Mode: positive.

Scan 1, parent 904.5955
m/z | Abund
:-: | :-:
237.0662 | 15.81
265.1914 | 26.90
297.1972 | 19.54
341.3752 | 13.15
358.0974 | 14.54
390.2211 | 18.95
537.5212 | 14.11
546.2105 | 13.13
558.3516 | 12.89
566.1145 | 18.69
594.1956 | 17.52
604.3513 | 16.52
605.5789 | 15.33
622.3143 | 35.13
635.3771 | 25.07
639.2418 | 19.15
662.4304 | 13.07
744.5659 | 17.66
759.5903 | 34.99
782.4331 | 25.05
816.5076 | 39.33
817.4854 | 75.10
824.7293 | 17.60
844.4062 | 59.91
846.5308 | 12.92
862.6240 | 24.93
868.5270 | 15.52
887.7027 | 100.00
Best ion formula, uncertain: C47H87NO13P+. RT = 17.1 min

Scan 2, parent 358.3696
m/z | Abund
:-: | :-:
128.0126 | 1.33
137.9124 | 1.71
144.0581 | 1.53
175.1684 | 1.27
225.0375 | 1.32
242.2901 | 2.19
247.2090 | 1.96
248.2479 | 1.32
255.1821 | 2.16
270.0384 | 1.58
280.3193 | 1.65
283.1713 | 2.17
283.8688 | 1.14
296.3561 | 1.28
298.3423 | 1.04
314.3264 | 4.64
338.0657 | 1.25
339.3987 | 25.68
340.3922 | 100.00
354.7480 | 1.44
The ion is C22H48NO2+. This scan alone may not settle the call. Some main peaks are unassigned, so the spectrum may be mixed. RT = 17.5 min

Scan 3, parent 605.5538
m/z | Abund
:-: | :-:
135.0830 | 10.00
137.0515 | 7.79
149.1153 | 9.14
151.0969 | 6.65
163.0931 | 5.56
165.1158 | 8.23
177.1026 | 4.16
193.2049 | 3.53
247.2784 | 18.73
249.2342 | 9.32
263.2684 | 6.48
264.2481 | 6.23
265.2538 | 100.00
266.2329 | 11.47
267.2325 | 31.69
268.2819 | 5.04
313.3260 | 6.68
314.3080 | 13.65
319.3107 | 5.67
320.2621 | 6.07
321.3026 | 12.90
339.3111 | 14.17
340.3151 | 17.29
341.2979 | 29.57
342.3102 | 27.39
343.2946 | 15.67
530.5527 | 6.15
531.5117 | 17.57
The ion is C39H73O4+. RT = 17.7 min

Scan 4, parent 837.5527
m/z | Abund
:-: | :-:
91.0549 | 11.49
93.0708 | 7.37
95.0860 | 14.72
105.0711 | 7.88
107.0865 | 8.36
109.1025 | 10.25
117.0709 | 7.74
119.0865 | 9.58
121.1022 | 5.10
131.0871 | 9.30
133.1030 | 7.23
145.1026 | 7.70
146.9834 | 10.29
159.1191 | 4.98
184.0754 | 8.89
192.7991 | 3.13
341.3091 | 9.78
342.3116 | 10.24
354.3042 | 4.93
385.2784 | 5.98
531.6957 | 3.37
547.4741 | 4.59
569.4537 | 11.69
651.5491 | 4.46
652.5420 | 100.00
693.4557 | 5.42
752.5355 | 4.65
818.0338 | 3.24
The ion is C46H79NO10P+. The selected precursor is its M+1 isotope peak. RT = 16.9 min

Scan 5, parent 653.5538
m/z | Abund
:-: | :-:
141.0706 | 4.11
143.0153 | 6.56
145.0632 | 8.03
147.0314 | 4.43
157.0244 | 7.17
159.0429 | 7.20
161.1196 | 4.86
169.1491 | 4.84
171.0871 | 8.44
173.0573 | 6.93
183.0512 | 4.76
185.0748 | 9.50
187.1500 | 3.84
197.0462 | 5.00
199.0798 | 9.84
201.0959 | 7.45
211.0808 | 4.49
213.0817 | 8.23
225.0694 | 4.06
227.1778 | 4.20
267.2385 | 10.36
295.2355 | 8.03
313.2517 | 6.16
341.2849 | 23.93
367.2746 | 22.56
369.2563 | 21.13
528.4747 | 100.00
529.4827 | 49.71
The ion is C43H73O4+. This scan alone may not settle the call. Some main peaks are unassigned, so the spectrum may be mixed. RT = 17.4 min

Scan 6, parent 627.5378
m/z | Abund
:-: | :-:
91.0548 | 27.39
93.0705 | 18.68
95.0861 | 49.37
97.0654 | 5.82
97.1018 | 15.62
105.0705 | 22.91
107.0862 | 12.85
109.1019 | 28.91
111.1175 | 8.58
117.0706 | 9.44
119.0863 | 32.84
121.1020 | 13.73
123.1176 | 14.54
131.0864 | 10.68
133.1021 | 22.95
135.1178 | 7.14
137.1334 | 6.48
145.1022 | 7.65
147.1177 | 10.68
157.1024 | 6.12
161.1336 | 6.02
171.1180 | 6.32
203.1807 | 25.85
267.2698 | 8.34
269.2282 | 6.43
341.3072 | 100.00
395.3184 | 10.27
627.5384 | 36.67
Best ion formula, uncertain: C41H71O4+. RT = 17.1 min.
Fragment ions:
  627.5384 precursor
  395.3184 C24H43O4+
  341.3072 C21H41O3+
  269.2282 C20H29+
  267.2698 C18H35O+
  203.1807 C15H23+
  171.1180 C13H15+
  161.1336 C12H17+
  157.1024 C12H13+
  147.1177 C11H15+
  145.1022 C11H13+
  137.1334 C10H17+
  135.1178 C10H15+
  133.1021 C10H13+
  131.0864 C10H11+
  123.1176 C9H15+
  121.1020 C9H13+
  119.0863 C9H11+
  117.0706 C9H9+
  111.1175 C8H15+
  109.1019 C8H13+
  107.0862 C8H11+
  105.0705 C8H9+
  97.1018 C7H13+
  97.0654 C6H9O+
  95.0861 C7H11+
  93.0705 C7H9+
  91.0548 C7H7+

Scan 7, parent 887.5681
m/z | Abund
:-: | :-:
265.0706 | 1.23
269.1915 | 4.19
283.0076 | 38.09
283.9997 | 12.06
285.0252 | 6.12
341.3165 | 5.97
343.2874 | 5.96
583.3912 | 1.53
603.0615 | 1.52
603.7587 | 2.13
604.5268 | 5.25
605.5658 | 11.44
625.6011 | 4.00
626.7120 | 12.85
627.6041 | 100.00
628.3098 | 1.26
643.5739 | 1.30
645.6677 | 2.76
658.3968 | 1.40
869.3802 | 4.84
Probably PI 38:4, C47H83O13P, as [M+H]+. This scan alone may not settle the call. RT = 17.2 min.
Fragment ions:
  605.5658 C36H78O4P+
  285.0252 C11H9O9+
  283.0076 C4H12O12P+
  269.1915 C19H25O+

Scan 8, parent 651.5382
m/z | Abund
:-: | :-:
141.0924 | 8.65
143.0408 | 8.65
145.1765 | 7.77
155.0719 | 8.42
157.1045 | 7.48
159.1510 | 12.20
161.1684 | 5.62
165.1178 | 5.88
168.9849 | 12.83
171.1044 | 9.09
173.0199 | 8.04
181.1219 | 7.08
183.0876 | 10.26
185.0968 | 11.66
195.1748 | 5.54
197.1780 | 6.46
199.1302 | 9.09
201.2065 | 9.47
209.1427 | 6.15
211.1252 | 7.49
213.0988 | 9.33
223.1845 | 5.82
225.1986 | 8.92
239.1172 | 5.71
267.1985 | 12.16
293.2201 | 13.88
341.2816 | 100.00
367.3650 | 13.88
Best ion formula, uncertain: C43H71O4+. RT = 16.9 min

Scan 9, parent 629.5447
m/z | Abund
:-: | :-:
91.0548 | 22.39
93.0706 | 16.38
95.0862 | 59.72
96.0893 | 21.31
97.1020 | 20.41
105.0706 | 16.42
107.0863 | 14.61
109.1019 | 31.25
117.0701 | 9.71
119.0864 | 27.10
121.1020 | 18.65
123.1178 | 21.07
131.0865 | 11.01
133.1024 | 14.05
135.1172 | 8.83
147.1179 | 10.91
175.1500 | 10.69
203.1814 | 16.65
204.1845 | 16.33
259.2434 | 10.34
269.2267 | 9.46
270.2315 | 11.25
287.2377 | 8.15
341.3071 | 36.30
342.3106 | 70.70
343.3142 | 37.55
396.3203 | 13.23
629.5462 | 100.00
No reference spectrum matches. No formula scored well. Fragments with one fitting formula: 147.1179 C11H15+, 135.1172 C10H15+, 133.1024 C10H13+, 131.0865 C10H11+, 123.1178 C9H15+, 121.1020 C9H13+, 119.0864 C9H11+, 117.0701 C9H9+, 109.1019 C8H13+, 107.0863 C8H11+, 105.0706 C8H9+, 97.1020 C7H13+, 95.0862 C7H11+, 93.0706 C7H9+, 91.0548 C7H7+. RT = 17.3 min

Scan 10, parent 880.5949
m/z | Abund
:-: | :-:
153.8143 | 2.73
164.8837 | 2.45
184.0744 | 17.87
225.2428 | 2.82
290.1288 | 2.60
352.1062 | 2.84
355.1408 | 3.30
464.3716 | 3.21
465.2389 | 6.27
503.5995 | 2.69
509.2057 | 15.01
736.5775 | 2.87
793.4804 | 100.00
Best ion formula, uncertain: C45H87NO13P+. This scan alone may not settle the call. RT = 17.1 min

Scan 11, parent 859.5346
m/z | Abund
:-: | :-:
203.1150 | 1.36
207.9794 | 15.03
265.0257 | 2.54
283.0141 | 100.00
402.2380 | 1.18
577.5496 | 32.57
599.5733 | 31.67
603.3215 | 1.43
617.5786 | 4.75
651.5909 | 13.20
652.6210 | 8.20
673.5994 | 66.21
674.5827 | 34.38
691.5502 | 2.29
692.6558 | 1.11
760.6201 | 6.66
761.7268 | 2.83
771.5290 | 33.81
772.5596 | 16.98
Probably PI 34:1, C43H81O13P, as [M+Na]+. RT = 17.0 min

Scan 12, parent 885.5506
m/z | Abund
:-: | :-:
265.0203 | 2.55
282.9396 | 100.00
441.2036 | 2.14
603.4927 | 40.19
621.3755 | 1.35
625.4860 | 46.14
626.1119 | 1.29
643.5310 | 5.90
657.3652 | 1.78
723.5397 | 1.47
Best ion formula, uncertain: C45H83NaO13P+. This scan alone may not settle the call. Some main peaks are unassigned, so the spectrum may be mixed. RT = 17.1 min

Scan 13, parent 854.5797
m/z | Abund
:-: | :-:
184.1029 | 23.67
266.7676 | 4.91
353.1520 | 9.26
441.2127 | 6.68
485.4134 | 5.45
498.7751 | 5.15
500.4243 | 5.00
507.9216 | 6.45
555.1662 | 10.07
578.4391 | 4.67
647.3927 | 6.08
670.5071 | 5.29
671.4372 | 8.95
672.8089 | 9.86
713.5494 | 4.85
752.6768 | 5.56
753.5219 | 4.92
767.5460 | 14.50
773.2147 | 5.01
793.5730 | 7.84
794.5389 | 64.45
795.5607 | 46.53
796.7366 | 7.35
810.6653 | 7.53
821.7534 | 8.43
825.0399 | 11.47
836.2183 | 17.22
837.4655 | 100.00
Best ion formula, uncertain: C43H85NO13P+. Some main peaks are unassigned, so the spectrum may be mixed. RT = 17.0 min

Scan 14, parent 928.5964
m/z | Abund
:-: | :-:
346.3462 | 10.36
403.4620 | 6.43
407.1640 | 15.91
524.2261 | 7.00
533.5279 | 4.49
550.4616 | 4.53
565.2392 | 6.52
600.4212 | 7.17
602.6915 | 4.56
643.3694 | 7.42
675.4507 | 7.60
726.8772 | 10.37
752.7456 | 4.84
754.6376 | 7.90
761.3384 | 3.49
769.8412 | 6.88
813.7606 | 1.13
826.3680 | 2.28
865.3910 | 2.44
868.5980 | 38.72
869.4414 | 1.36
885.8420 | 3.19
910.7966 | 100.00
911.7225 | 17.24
Best ion formula, uncertain: C49H87NO13P+. RT = 16.8 min

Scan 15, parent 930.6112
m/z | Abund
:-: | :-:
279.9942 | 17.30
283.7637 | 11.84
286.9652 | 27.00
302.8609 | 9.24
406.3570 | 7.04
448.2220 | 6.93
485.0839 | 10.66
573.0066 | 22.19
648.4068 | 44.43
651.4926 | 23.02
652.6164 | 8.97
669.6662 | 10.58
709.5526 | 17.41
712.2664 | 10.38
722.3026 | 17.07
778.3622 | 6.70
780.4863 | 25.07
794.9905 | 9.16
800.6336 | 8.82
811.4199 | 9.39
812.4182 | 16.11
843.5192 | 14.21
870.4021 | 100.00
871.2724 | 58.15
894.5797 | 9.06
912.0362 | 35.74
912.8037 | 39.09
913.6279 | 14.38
Best ion formula, uncertain: C49H89NO13P+. Some main peaks are unassigned, so the spectrum may be mixed. RT = 17.5 min

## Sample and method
Sample origin: Homo sapiens
Instrument: LTQ Orbitrap Velos
Preparation in this study: Bligh-Dyer chloroform/methanol/water extraction with internal standards; reverse-phase CSH C18 LC-MS/MS on Velos Orbitrap, positive mode, 34 min gradient.
Sample metadata: strain: HEK293T; time: 48 h; material: cells; treatment: viral protein orf9c plasmid
Dataset: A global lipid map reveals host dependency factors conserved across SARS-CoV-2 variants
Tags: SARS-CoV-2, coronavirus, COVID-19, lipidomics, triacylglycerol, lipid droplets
